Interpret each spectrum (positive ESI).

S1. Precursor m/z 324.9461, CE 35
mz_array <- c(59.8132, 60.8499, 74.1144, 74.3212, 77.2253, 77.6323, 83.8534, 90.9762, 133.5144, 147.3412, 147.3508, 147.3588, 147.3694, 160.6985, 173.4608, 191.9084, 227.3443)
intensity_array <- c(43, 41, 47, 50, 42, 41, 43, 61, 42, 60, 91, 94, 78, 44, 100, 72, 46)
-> Likely inorganic or metal-containing ion. This scan alone may not settle the call. Confidence 0.78. Eluted at 604 s.

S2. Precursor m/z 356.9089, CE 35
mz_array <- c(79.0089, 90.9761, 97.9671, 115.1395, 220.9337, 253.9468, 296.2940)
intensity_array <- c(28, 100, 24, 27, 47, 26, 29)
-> Likely inorganic or metal-containing ion. Confidence 0.65. Eluted at 606 s.

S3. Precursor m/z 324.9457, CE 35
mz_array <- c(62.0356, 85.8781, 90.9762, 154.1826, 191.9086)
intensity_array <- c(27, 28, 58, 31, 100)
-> Likely inorganic or metal-containing ion. Confidence 0.65. Eluted at 601 s.

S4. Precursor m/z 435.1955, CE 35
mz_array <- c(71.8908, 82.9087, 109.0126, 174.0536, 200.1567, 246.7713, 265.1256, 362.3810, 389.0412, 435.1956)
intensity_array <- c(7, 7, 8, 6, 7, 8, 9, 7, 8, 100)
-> Tentative composition C17H28N6NaO6+. This ion alone may not settle the call. Eluted at 602 s.

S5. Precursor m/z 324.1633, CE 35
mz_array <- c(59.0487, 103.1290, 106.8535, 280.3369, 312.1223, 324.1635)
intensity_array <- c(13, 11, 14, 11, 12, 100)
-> Tentative composition C12H23N5NaO4+. This ion alone may not settle the call. Eluted at 602 s.

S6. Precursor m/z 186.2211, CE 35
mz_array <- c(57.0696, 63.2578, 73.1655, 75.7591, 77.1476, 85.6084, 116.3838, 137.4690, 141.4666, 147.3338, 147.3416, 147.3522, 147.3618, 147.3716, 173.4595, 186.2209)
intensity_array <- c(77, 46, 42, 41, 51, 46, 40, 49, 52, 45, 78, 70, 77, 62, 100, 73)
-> Ion formula C12H28N+; adduct and structure open. This scan alone may not settle the call. Some main peaks are unassigned, so the spectrum may be mixed. Eluted at 607 s.

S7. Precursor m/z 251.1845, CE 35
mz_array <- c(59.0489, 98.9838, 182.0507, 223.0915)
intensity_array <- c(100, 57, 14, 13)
label <- c("C3H7O+", NA, NA, NA)
-> Tentative composition C12H27O5+. Confidence 0.73. Eluted at 604 s.
Ranked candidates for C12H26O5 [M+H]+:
Tetrapropylene glycol, CC(O)COC(C)COC(C)COC(C)CO 0.39
something else 0.61

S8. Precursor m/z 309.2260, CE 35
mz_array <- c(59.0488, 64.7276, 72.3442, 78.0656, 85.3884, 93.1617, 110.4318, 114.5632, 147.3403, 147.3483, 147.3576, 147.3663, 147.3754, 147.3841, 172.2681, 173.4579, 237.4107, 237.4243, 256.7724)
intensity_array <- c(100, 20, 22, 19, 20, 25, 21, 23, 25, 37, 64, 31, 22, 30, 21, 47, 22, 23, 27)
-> Tentatively PPG (5), CC(O)COC(C)COC(C)COC(C)COC(C)CO (C15H32O6, [M+H]+). Some main peaks are unassigned, so the spectrum may be mixed. Eluted at 605 s.

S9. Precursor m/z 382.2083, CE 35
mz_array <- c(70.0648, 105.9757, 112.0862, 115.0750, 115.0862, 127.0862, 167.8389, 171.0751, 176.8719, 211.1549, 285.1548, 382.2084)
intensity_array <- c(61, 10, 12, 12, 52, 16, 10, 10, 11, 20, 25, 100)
label <- c("C4H8N+", "CNO5+", "C5H10N3+", "C6H11O2+", "C5H11N2O+", "C6H11N2O+", NA, "C7H11N2O3+", NA, "C10H19N4O+", "C12H21N4O4+ (C5H7NO lost)", "precursor")
-> Tentative composition C17H28N5O5+. Confidence 0.74. The spectrum may be mixed. Eluted at 600 s.
Ranked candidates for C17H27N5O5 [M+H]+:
NC(=O)C1CCCN1C(=O)CNC(=O)C1CC(O)CN1C(=O)C1CCCN1 (in silico) 0.16
something else 0.84

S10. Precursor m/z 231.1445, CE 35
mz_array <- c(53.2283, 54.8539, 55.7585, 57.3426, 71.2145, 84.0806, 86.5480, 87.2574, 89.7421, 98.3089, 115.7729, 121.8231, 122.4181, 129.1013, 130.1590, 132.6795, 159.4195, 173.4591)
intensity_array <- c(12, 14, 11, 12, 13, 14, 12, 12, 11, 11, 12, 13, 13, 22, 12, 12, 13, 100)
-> Tentative composition C9H19N4O3+. Some main peaks are unassigned, so the spectrum may be mixed. Eluted at 602 s.

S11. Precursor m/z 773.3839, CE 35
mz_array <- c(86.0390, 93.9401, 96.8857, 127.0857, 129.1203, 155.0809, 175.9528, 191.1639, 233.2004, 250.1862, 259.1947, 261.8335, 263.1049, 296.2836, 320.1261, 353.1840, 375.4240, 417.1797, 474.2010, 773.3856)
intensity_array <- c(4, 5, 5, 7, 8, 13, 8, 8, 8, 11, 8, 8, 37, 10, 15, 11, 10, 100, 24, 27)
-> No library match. Formula: undetermined. Eluted at 608 s.

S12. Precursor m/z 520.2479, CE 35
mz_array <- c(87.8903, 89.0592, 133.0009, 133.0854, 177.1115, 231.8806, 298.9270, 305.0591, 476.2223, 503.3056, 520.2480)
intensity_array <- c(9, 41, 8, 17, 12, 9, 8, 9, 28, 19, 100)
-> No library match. Formula: undetermined. The spectrum may be mixed. Eluted at 601 s.

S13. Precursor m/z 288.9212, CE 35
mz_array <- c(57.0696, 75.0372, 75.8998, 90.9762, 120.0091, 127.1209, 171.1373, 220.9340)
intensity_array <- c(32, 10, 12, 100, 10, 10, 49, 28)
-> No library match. Formula: undetermined. Eluted at 601 s.

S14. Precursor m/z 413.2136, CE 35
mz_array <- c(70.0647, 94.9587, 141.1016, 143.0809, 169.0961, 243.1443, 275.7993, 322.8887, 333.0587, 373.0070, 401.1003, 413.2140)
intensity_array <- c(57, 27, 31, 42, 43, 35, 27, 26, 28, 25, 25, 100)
label <- c("C4H8N+", NA, "C7H13N2O+", "C6H11N2O2+", "C8H13N2O2+", "C10H19N4O3+", NA, NA, NA, NA, NA, "precursor")
-> C17H29N6O6+; most likely C17H28N6O6 as [M+H]+. No structure assigned. This scan alone may not settle the call. Confidence 0.75. Eluted at 603 s.

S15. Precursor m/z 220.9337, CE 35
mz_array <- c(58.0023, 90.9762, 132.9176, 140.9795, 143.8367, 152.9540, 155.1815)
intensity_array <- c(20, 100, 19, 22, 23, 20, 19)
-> Likely inorganic or metal-containing ion. Confidence 0.65. Eluted at 608 s.

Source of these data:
Organism: Homo sapiens
MS platform: Obitrap ID-X Tribrid
Study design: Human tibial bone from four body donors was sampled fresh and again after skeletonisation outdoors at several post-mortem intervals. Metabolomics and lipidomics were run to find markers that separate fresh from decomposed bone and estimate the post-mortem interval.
Decomposition stage: Fresh
Clinical group: deceased body donor
Time: 2-10 days (fresh, pre-placement)
Method: HILIC, positive ESI, metabolomics
Material: tibial bone
Dataset: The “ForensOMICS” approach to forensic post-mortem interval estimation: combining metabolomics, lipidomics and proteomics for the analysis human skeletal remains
